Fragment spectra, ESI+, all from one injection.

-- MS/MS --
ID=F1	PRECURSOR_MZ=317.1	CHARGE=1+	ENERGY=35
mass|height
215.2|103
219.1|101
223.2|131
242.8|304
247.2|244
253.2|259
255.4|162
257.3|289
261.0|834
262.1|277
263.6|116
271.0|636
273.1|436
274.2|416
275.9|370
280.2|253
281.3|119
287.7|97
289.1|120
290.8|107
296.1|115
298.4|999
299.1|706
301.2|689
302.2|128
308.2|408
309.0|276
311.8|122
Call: Best ion formula, uncertain: C14H13N4O5+. The call may need more than this one scan. Eluted at 2078 s.

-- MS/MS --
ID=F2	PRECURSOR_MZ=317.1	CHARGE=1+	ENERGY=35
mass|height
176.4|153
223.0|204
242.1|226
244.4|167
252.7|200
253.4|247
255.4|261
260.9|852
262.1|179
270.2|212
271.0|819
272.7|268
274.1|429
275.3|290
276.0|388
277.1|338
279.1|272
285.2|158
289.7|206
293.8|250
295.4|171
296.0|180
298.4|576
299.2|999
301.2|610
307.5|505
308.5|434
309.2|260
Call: Best ion formula, uncertain: C14H13N4O5+. The call may need more than this one scan. Eluted at 2082 s.

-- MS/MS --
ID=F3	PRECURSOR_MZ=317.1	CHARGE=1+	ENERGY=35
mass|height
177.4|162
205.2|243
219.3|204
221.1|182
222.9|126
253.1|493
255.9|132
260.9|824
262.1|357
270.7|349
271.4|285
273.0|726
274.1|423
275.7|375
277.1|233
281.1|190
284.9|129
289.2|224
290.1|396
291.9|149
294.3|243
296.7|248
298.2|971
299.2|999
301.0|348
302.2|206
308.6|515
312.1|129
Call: Best ion formula, uncertain: C14H13N4O5+. The call may need more than this one scan. Eluted at 2086 s.

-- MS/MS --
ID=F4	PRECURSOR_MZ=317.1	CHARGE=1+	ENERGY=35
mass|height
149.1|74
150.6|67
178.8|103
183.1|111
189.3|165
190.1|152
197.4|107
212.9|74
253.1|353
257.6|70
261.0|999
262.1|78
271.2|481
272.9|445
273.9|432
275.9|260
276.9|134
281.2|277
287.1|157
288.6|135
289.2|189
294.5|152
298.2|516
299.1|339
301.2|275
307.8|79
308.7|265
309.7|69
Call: Best ion formula, uncertain: C14H13N4O5+. The call may need more than this one scan. Eluted at 2087 s.

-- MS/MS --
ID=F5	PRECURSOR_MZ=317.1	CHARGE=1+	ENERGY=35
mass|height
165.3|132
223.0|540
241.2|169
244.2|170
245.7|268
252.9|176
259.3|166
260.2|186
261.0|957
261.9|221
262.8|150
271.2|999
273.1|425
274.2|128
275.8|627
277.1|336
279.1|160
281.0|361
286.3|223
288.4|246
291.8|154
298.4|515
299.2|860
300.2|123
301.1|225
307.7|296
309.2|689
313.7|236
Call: Best ion formula, uncertain: C14H13N4O5+. The call may need more than this one scan. Eluted at 2099 s.

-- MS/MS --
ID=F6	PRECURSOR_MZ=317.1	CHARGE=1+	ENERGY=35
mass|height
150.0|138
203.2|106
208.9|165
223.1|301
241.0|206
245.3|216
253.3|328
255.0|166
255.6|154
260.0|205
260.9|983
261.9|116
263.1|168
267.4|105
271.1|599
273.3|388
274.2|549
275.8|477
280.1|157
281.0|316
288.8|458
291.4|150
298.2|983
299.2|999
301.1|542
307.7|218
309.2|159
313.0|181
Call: Best ion formula, uncertain: C14H13N4O5+. The call may need more than this one scan. Eluted at 2101 s.

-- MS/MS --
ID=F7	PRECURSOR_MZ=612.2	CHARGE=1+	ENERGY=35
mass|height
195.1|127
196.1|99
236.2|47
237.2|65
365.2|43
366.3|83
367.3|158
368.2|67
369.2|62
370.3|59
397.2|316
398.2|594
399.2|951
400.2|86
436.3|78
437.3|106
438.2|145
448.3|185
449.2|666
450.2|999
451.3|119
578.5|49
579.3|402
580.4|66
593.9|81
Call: Best ion formula, uncertain: C30H30NO13+. The call may need more than this one scan. Eluted at 2361 s.

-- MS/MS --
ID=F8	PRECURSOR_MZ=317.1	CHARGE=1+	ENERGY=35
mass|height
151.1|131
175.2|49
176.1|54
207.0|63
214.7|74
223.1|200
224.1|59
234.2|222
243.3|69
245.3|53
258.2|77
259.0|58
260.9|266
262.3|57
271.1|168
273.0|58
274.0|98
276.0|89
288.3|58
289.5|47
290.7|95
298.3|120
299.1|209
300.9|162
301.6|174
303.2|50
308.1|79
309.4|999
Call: Best ion formula, uncertain: C14H13N4O5+. The call may need more than this one scan. Eluted at 2475 s.

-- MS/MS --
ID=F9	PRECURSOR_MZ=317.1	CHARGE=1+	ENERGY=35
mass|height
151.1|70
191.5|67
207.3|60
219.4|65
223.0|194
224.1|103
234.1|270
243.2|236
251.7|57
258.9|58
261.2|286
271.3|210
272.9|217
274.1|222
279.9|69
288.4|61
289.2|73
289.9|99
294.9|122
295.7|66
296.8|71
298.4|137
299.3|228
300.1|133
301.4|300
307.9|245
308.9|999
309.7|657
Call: Best ion formula, uncertain: C14H13N4O5+. The call may need more than this one scan. Eluted at 2480 s.

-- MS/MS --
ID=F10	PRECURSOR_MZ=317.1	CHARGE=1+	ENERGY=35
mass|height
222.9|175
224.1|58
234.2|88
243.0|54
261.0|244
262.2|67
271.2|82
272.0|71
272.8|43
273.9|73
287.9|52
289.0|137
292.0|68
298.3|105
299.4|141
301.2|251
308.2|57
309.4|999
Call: Best ion formula, uncertain: C14H13N4O5+. The call may need more than this one scan. Eluted at 2494 s.

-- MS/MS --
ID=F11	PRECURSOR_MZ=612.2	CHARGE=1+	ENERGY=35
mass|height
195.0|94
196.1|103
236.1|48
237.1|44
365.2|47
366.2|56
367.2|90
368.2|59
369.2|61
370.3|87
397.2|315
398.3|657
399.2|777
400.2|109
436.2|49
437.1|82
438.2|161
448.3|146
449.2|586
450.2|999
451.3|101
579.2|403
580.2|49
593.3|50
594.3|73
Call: Best ion formula, uncertain: C30H30NO13+. The call may need more than this one scan. Eluted at 2549 s.

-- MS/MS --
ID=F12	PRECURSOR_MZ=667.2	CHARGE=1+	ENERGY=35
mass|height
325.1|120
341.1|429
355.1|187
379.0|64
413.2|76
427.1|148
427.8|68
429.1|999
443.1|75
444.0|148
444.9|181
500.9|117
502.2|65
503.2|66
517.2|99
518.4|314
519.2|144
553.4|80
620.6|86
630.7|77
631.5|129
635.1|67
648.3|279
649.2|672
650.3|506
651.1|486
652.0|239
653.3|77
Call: Best ion formula, uncertain: C30H35O17+. The call may need more than this one scan. Eluted at 2710 s.

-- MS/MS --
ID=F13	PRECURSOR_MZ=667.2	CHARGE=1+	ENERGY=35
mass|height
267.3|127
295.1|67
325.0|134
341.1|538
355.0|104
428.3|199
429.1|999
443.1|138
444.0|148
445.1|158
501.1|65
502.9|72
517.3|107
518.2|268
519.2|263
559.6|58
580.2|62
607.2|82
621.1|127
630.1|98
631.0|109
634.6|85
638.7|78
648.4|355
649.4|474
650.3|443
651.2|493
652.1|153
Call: Best ion formula, uncertain: C30H35O17+. The call may need more than this one scan. Eluted at 2716 s.

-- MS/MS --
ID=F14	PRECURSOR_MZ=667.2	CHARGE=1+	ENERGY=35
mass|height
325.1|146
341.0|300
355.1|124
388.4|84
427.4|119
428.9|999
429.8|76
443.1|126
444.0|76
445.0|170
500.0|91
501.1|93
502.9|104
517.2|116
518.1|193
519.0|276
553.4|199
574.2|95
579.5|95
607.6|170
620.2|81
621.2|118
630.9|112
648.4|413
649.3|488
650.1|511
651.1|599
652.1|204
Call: Best ion formula, uncertain: C30H35O17+. The call may need more than this one scan. Eluted at 2730 s.

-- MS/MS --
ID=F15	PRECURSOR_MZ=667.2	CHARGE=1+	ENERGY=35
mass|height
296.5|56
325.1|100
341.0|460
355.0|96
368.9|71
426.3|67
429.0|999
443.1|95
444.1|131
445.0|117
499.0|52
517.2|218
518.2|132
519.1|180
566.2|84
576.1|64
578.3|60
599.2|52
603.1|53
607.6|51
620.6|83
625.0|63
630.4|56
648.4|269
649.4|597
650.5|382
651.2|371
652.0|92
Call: Best ion formula, uncertain: C30H35O17+. The call may need more than this one scan. Eluted at 2762 s.

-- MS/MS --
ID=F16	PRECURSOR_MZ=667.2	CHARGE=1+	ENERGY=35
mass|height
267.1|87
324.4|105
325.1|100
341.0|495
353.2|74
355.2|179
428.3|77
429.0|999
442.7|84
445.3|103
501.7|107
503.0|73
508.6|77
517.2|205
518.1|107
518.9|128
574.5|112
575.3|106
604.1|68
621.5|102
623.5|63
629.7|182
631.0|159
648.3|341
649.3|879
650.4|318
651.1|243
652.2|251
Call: Best ion formula, uncertain: C30H35O17+. The call may need more than this one scan. Eluted at 2779 s.

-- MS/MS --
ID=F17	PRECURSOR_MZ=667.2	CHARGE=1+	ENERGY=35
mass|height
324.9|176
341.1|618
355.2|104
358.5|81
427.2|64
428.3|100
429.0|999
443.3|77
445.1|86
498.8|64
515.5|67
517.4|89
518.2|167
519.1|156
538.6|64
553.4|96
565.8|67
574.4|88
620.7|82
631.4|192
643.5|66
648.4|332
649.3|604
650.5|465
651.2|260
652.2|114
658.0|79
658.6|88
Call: Best ion formula, uncertain: C30H35O17+. The call may need more than this one scan. Eluted at 2787 s.

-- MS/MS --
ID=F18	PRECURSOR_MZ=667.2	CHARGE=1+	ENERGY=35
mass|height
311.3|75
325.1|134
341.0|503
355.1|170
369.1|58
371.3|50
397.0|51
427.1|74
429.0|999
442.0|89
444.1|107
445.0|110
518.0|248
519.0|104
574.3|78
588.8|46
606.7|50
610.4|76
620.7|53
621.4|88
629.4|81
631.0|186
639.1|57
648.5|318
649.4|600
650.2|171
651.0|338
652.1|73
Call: Best ion formula, uncertain: C30H35O17+. The call may need more than this one scan. Eluted at 2794 s.

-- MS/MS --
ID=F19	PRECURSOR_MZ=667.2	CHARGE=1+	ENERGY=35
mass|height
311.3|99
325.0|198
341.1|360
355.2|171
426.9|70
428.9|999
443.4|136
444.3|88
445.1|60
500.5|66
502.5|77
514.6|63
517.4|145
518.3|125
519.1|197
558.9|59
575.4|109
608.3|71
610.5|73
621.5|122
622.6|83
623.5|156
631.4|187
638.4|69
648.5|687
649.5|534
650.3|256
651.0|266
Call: Best ion formula, uncertain: C30H35O17+. The call may need more than this one scan. Eluted at 2835 s.

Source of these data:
Mass spectrometer: LTQ-FT (Thermo Fisher Scientific)
This injection: a blank or control run
Project: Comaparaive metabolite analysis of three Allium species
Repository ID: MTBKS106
